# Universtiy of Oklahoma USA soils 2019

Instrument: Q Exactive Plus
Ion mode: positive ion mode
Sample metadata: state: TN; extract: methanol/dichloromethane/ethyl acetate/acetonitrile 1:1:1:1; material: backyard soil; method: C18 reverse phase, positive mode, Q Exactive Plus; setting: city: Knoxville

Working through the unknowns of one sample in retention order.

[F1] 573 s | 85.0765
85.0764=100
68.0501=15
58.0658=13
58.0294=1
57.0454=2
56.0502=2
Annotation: Likely formula C4H8N2 ([M+H]+, ion C4H9N2+).
Chance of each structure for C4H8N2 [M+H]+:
- 4-aminobutanenitrile, N#CCCCN: 6%
- 2-methylpropane-1,3-diimine, CC(C=N)C=N: 4%
- other: 90%
Assigned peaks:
- 85.0764 = C4H9N2+ precursor
- 68.0501 = C4H6N+
- 58.0658 = C3H8N+
- 57.0454 = C2H5N2+
- 56.0502 = C3H6N+

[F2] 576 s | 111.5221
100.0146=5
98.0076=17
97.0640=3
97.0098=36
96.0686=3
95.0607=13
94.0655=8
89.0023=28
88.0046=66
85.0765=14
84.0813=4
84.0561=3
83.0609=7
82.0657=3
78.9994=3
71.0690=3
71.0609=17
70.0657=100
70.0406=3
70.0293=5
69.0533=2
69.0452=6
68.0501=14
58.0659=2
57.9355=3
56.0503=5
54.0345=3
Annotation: No formula scored well. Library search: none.

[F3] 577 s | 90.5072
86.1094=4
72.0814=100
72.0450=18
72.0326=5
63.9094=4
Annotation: No formula scored well. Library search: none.

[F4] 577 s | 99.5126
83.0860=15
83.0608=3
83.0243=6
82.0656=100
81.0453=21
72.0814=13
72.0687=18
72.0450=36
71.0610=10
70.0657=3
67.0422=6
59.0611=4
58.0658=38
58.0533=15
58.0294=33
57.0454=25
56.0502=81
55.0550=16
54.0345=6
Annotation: No formula scored well. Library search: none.

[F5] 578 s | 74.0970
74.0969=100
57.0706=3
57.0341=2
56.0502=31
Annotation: Best ion formula, uncertain: C4H12N+.

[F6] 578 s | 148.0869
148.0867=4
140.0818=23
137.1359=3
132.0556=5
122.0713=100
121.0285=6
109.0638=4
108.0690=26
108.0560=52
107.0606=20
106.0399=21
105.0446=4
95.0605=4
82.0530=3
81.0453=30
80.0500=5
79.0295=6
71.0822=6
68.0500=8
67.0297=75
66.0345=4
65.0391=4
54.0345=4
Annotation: Best ion formula, uncertain: C8H10N3+.
Assigned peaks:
- 148.0867 = C8H10N3+ precursor
- 132.0556 = C7H6N3+
- 122.0713 = C6H8N3+
- 108.0690 = C6H8N2+•
- 108.0560 = C5H6N3+
- 107.0606 = C6H7N2+
- 106.0399 = C5H4N3+
- 105.0446 = C6H5N2+
- 81.0453 = C4H5N2+
- 80.0500 = C5H6N+
- 79.0295 = C4H3N2+
- 68.0500 = C4H6N+
- 67.0297 = C3H3N2+
- 66.0345 = C4H4N+
- 65.0391 = C5H5+

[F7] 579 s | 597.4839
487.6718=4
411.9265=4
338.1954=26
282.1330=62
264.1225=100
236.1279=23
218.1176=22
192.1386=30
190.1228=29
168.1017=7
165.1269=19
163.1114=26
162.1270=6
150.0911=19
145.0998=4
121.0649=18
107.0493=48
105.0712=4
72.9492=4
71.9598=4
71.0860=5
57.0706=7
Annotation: By mass alone: 57.0706 C4H9+. Candidate ion formulas, none certain: C34H65N2O6+, score 0.27. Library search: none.

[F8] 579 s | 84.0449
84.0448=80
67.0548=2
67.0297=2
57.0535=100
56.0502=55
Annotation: Best ion formula, uncertain: C4H6NO+. The call may need more than this one scan.

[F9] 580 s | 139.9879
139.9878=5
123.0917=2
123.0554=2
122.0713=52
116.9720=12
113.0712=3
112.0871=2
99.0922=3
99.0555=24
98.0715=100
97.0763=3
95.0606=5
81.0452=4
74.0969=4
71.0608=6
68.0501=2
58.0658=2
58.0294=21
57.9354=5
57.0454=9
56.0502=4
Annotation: No formula scored well. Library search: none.

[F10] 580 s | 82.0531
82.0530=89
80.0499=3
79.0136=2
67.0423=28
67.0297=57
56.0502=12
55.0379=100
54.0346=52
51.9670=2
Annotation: By mass alone: 67.0297 C3H3N2+, 54.0346 C3H4N+. No formula scored well. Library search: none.

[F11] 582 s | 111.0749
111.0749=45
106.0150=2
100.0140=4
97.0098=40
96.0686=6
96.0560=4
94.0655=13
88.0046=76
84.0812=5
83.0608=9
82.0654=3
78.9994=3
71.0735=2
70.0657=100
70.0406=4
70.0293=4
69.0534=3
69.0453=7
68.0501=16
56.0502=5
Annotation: No formula scored well. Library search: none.

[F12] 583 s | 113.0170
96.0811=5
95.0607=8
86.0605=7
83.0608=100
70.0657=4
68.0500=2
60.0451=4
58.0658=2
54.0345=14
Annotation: By mass alone: 54.0345 C3H4N+. No formula scored well. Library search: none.

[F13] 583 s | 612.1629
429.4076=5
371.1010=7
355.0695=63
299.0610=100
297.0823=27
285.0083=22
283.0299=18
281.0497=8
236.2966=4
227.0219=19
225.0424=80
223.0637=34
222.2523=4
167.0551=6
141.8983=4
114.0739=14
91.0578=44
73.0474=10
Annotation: Likely siloxane background ion.

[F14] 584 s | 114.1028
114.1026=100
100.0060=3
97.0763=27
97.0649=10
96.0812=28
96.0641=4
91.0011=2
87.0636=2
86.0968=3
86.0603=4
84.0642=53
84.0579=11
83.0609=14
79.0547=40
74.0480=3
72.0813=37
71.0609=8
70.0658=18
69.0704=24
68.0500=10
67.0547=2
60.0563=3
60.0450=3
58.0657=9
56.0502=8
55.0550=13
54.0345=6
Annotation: Best ion formula, uncertain: C5H12N3+.

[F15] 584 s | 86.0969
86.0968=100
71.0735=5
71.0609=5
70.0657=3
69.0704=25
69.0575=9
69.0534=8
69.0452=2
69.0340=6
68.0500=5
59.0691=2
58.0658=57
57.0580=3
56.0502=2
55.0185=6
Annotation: Likely formula C5H11N ([M+H]+, ion C5H12N+). Likely class: Organonitrogen compounds.
Assigned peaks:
- 86.0968 = C5H12N+ precursor
- 70.0657 = C4H8N+
- 69.0704 = C5H9+
- 58.0658 = C3H8N+

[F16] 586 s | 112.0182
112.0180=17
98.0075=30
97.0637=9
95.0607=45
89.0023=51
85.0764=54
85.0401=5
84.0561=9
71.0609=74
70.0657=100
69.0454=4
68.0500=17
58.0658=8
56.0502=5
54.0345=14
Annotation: No formula scored well. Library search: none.
